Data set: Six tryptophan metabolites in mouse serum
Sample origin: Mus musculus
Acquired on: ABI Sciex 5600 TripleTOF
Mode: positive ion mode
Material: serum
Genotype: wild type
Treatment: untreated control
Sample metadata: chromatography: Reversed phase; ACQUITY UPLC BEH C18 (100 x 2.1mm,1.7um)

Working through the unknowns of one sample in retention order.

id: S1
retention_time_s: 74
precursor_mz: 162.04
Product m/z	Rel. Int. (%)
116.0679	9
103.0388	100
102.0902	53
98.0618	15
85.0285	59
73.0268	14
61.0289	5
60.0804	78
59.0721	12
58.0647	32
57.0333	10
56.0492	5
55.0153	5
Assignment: Formula: undetermined. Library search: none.

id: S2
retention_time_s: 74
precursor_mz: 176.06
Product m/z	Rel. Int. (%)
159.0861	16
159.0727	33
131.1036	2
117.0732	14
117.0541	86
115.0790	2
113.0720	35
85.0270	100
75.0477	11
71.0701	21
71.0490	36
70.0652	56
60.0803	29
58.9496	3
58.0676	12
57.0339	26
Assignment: Likely inorganic or metal-containing ion. This scan alone may not settle the call. (p = 0.78)

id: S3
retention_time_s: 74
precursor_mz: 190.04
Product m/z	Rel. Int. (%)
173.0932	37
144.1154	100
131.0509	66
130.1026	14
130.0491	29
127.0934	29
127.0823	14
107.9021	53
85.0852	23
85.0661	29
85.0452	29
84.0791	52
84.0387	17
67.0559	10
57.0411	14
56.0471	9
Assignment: Likely inorganic or metal-containing ion. This scan alone may not settle the call. (p = 0.78)

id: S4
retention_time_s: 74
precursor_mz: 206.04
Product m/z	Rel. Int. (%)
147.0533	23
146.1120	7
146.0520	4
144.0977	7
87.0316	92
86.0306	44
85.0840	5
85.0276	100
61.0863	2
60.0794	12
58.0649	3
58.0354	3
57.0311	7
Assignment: Likely inorganic or metal-containing ion. This scan alone may not settle the call. (p = 0.78)

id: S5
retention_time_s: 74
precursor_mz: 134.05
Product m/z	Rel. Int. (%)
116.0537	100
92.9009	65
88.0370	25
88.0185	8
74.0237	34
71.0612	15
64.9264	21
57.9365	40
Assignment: Likely inorganic or metal-containing ion. This scan alone may not settle the call. (p = 0.78)

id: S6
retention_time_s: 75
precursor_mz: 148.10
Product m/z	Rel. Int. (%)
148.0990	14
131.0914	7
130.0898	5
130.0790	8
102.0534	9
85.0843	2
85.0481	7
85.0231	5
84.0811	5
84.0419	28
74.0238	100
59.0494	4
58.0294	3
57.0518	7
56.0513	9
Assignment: Likely inorganic or metal-containing ion. This scan alone may not settle the call. (p = 0.78)

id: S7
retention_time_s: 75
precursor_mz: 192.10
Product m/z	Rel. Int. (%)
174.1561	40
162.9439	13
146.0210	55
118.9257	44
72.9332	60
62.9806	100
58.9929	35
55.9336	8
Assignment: Likely inorganic or metal-containing ion. This scan alone may not settle the call. (p = 0.78)

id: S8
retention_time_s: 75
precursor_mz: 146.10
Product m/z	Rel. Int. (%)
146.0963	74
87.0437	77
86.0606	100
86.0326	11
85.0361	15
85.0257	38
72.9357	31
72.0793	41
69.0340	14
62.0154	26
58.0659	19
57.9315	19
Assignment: Likely inorganic or metal-containing ion. This scan alone may not settle the call. (p = 0.78)

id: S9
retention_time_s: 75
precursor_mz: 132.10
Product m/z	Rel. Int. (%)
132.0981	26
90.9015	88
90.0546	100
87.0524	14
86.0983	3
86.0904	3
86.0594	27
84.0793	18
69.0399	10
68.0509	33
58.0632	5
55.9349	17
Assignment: Formula: undetermined. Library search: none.

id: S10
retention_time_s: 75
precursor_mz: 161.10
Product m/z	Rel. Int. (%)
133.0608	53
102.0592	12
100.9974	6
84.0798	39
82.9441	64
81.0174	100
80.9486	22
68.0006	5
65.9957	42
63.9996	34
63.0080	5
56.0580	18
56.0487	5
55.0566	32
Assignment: Likely inorganic or metal-containing ion. This scan alone may not settle the call. (p = 0.78)

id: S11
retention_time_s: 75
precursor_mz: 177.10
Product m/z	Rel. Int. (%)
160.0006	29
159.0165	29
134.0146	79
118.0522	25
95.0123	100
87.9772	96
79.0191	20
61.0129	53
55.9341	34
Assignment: Likely inorganic or metal-containing ion. This scan alone may not settle the call. (p = 0.78)

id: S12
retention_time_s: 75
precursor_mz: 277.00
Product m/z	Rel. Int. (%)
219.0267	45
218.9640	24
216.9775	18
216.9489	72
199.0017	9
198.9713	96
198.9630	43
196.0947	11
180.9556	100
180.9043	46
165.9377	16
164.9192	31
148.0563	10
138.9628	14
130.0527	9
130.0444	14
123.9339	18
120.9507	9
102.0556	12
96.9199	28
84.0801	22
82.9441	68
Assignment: Likely inorganic or metal-containing ion. This scan alone may not settle the call. (p = 0.78)

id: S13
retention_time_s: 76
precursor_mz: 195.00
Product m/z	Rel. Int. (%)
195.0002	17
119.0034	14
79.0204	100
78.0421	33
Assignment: Likely inorganic or metal-containing ion. This scan alone may not settle the call. (p = 0.78)

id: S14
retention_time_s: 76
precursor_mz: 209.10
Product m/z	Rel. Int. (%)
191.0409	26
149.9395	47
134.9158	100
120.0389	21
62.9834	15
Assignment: Likely inorganic or metal-containing ion. This scan alone may not settle the call. (p = 0.78)

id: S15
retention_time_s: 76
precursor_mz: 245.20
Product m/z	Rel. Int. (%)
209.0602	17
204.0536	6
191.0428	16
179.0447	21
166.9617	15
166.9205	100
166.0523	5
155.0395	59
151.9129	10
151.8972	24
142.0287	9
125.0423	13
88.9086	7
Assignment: Likely inorganic or metal-containing ion. This scan alone may not settle the call. (p = 0.78)
